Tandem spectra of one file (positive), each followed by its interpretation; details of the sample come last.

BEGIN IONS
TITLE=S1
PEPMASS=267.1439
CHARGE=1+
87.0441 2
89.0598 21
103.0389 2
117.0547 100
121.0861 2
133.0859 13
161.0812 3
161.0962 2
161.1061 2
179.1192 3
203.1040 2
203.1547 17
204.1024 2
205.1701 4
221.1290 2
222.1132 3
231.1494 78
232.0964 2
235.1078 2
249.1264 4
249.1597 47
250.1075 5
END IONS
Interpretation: Low-mass fragments fit 133.0859 C6H13O3+, 117.0547 C5H9O3+, 89.0598 C4H9O2+. Often a marker: 89.0598 (polyethylene glycol unit); isomers are possible. RT = 3.4 min

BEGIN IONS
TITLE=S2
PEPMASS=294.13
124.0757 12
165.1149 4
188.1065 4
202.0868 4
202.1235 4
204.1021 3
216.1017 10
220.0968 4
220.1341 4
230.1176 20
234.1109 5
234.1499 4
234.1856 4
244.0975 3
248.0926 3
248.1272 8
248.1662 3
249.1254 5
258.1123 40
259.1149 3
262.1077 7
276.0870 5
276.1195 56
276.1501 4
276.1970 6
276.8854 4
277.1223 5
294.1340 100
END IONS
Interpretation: Low-mass fragments fit 124.0757 C7H10NO+. RT = 3.4 min

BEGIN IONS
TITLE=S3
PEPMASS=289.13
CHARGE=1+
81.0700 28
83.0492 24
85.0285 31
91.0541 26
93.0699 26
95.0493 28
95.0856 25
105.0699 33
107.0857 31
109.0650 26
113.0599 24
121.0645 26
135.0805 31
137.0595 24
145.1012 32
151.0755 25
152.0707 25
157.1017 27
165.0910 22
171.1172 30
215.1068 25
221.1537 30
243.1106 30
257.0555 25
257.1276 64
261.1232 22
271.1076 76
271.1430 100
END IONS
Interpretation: Low-mass fragments fit 171.1172 C13H15+, 157.1017 C12H13+, 152.0707 C8H10NO2+, 145.1012 C11H13+, 135.0805 C9H11O+, 113.0599 C6H9O2+, 109.0650 C7H9O+, 107.0857 C8H11+, 105.0699 C8H9+, 95.0856 C7H11+, 95.0493 C6H7O+, 93.0699 C7H9+, 91.0541 C7H7+, 85.0285 C4H5O2+, 83.0492 C5H7O+, 81.0700 C6H9+. Often a marker: 91.0541 (benzyl or tropylium); isomers are possible. RT = 3.4 min

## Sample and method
Source given for the study: environmental samples
Acquired on: Q Exactive
Setting: coral reef, Moorea
Extract: solid-phase extraction (PPL)
Material: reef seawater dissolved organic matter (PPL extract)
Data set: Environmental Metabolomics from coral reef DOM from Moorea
